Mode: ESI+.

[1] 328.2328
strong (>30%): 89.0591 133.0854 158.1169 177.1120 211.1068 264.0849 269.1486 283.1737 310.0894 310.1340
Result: Ion formula probably C14H34NO7+. This scan alone may not settle the call. RT = 75 s

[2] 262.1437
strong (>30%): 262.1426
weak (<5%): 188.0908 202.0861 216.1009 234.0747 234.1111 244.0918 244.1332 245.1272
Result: Ion formula C15H20NO3+; adduct and structure open. This scan alone may not settle the call. RT = 80 s

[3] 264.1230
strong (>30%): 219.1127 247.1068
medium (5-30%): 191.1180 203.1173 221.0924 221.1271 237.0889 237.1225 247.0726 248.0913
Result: Reads as calcium adduct ion (CaC8H22N3O4+). RT = 82 s

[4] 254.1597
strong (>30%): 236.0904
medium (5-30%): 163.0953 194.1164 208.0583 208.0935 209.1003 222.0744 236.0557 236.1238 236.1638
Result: Ion formula C10H24NO6+; adduct and structure open. This scan alone may not settle the call. RT = 87 s

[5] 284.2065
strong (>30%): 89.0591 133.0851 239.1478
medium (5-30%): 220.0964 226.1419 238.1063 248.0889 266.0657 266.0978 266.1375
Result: Likely formula C12H26O6 ([M+NH4]+, ion C12H30NO6+). RT = 101 s.
Peak formulas, by exact mass: 89.0591 C4H9O2+ loss of C8H21NO4; 133.0851 C6H13O3+ loss of C6H17NO3; 239.1478 C10H23O6+ loss of C2H7N
Possible structures for C12H26O6 [M+NH4]+ (probability): 3,6,9,12,15-Pentaoxaheptadecan-1-ol, CCOCCOCCOCCOCCOCCO, p=41%; something else, p=59%

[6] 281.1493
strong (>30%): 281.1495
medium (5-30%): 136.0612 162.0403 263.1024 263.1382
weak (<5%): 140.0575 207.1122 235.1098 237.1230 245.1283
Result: Ion formula C14H21N2O4+; adduct and structure open. This scan alone may not settle the call. RT = 121 s

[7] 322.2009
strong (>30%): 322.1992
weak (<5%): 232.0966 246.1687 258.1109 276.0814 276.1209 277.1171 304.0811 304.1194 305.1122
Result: Ion formula probably C18H28NO4+. This scan alone may not settle the call. RT = 122 s

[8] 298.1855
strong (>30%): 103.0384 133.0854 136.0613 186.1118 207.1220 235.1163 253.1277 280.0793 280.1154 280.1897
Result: Ion formula C12H28NO7+; adduct and structure open. RT = 131 s

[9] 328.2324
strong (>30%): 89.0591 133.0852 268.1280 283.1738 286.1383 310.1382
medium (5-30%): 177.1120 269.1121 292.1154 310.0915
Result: Ion formula probably C14H34NO7+. This scan alone may not settle the call. RT = 138 s

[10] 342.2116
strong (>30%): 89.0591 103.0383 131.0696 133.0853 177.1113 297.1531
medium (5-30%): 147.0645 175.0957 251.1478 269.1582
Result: [M+NH4]+ of C14H28O8; a weak lead is CCOC(=O)COCCOCCOCCOCCOCCO or something close to it. RT = 159 s.
Peak formulas, by exact mass: 89.0591 C4H9O2+; 103.0383 C4H7O3+; 131.0696 C6H11O3+; 133.0853 C6H13O3+; 147.0645 C6H11O4+ loss of C8H21NO4; 175.0957 C8H15O4+ loss of C6H17NO4; 177.1113 C8H17O4+ loss of C6H15NO4; 251.1478 C11H23O6+ loss of C3H9NO2; 269.1582 C11H25O7+ loss of C3H7NO; 297.1531 C12H25O8+ loss of C2H7N
Possible structures for C14H28O8 [M+NH4]+ (probability): CCOC(=O)COCCOCCOCCOCCOCCO, p=42%; something else, p=58%

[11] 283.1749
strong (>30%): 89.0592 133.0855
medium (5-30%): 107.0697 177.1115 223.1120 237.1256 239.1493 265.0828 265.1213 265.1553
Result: Candidate ion formulas, none certain: C12H27O7+ 0.60. Top candidate: [M+H]+ of C12H26O7. Under C12H27O7+: peaks explained: 177.1115 C8H17O4+, 133.0855 C6H13O3+, 107.0697 C4H11O3+, 89.0592 C4H9O2+. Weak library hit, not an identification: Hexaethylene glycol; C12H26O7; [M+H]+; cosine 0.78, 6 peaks. RT = 178 s

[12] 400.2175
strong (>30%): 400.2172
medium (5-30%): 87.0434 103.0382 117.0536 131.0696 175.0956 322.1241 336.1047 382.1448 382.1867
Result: Ion formula C16H34NO10+; adduct and structure open. This scan alone may not settle the call. RT = 185 s

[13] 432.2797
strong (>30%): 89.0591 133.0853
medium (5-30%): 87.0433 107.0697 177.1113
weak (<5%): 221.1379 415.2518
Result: Likely Nonaethylene glycol, OCCOCCOCCOCCOCCOCCOCCOCCOCCO (C18H38O10, [M+NH4]+). RT = 188 s.
Peak formulas, by exact mass: 87.0433 C4H7O2+; 89.0591 C4H9O2+ (piece *CCOCCO); 107.0697 C4H11O3+ (piece *OCCOCCO); 133.0853 C6H13O3+ (piece *CCOCCOCCO); 177.1113 C8H17O4+ (piece *CCOCCOCCOCCO); 415.2518 C18H39O10+ loss of NH3
Possible structures for C18H38O10 [M+NH4]+ (probability): Nonaethylene glycol, OCCOCCOCCOCCOCCOCCOCCOCCOCCO, p=88%; something else, p=12%

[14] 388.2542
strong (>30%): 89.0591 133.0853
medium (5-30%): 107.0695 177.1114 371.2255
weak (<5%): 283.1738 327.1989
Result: Likely Octaethylene glycol, OCCOCCOCCOCCOCCOCCOCCOCCO (C16H34O9, [M+NH4]+). RT = 193 s.
Peak formulas, by exact mass: 89.0591 C4H9O2+ (piece *CCOCCO); 107.0695 C4H11O3+ (piece *OCCOCCO); 133.0853 C6H13O3+ (piece *CCOCCOCCO); 177.1114 C8H17O4+ (piece *CCOCCOCCOCCO); 327.1989 C14H31O8+ (piece *OCCOCCOCCOCCOCCOCCOCCO); 371.2255 C16H35O9+ loss of NH3
Possible structures for C16H34O9 [M+NH4]+ (probability): Octaethylene glycol, OCCOCCOCCOCCOCCOCCOCCOCCO, p=90%; something else, p=10%

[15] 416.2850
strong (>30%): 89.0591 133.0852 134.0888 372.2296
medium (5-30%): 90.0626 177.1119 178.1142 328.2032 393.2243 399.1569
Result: Likely formula C18H38O9 ([M+NH4]+, ion C18H42NO9+). RT = 193 s.
Peak formulas, by exact mass: 89.0591 C4H9O2+; 133.0852 C6H13O3+; 177.1119 C8H17O4+
Possible structures for C18H38O9 [M+NH4]+ (probability): 3,6,9,12,15,18,21,24-octaoxahexacosan-1-ol, CCOCCOCCOCCOCCOCCOCCOCCOCCO, p=48%; OCCOCCOCCOCCCCOCCOCCOCCOCCO, p=6%; something else, p=46%

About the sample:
Source given for the study: environmental samples
Mass spectrometer: LTQ Orbitrap Elite
Study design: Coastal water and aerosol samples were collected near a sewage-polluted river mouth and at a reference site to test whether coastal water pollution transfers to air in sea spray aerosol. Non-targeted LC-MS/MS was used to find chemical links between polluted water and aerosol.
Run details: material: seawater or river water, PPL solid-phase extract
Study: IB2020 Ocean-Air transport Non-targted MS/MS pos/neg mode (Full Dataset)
